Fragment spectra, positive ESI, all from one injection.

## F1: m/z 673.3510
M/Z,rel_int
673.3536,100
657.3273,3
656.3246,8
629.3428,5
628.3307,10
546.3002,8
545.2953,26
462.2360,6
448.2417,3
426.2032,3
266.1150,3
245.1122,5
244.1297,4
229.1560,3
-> C31H50N6NaO9+; most likely C31H50N6O9 as [M+Na]+. No structure assigned. (p = 0.74). Retention time: 410 s.
Peak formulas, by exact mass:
- 673.3536: C31H50N6NaO9+ (precursor)
- 656.3246: C31H47N5NaO9+ (NH3 lost)
- 628.3307: C30H47N5NaO8+ (CH3NO lost)
- 545.2953: C28H41N4O7+
- 426.2032: C28H28NO3+
- 244.1297: C13H19NNaO2+

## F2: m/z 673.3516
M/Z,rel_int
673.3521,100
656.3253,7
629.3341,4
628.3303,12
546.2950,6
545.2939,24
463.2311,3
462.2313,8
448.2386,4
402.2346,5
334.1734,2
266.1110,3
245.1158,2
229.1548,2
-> C31H50N6NaO9+; most likely C31H50N6O9 as [M+Na]+. No structure assigned. (p = 0.77). Retention time: 411 s.
Peak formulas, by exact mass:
- 673.3521: C31H50N6NaO9+ (precursor)
- 656.3253: C31H47N5NaO9+ (NH3 lost)
- 628.3303: C30H47N5NaO8+ (CH3NO lost)
- 402.2346: C20H33N3NaO4+
- 245.1158: C15H17O3+
- 229.1548: C14H22NaO+

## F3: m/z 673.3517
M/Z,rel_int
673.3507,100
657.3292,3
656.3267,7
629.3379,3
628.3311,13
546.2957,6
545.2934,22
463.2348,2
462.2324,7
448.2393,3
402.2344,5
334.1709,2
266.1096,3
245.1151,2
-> C31H50N6NaO9+; most likely C31H50N6O9 as [M+Na]+. No structure assigned. (p = 0.78). Retention time: 413 s.
Peak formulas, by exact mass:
- 673.3507: C31H50N6NaO9+ (precursor)
- 629.3379: C30H48N5NaO8+•
- 628.3311: C30H47N5NaO8+ (CH3NO lost)
- 402.2344: C20H33N3NaO4+
- 266.1096: C10H17N3NaO4+
- 245.1151: C15H17O3+

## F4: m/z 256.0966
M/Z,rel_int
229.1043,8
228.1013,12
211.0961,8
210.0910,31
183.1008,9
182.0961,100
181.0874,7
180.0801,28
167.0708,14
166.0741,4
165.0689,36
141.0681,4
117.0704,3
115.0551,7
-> Tentatively O=Cc1ccc2n1C(Cc1ccccc1)C(=O)OC2 (C15H13NO3, [M+H]+). (p = 0.62). Retention time: 413 s.
Peak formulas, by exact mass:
- 228.1013: C14H14NO2+ (CO lost)
- 210.0910: C14H12NO+ (CH2O2 lost)
- 182.0961: C13H12N+ (C2H2O3 lost)
- 180.0801: C13H10N+ (C2H4O3 lost)
- 165.0689: C13H9+ (C2H5NO3 lost)
- 141.0681: C11H9+
Candidates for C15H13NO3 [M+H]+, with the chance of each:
- O=Cc1ccc2n1C(Cc1ccccc1)C(=O)OC2: 0.62
- O=C(O)Cc1cc2c([nH]1)C(=O)c1ccccc1CC2: 0.04
- other: 0.34

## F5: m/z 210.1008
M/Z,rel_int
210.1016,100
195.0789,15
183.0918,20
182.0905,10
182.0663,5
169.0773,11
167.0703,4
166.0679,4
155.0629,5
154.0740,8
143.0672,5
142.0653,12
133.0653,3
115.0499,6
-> No confident match or formula. Retention time: 415 s.

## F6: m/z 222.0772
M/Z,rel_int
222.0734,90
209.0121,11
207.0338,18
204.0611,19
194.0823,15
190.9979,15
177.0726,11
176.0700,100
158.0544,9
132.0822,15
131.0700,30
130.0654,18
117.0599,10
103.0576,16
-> Losses from the precursor: CO to 194.0823, CH2O2 to 176.0700. Low-mass fragments fit 131.0700 C6H11O3+. Retention time: 417 s.

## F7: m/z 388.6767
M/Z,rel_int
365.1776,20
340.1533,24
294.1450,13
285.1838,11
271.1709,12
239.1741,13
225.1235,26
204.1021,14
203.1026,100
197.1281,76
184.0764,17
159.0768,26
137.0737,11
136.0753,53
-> Low-mass fragments fit 136.0753 C8H10NO+. Retention time: 418 s.

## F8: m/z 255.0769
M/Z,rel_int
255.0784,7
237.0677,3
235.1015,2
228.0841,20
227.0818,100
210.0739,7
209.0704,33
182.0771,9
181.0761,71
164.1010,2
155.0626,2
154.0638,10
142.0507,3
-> Losses from the precursor: CO to 227.0818, CH2O2 to 209.0704, C2H2O3 to 181.0761. Retention time: 419 s.

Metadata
Organism or sample type: Cutibacterium acnes
Mass spectrometer: maXis
This injection: material: culture supernatant; treatment: monoculture; strain: KPA171202; medium: BHI broth, anaerobic; time: day 9; extract: methanol-water (4:1)
Dataset: C.acnes and S.aureus BHI coculture
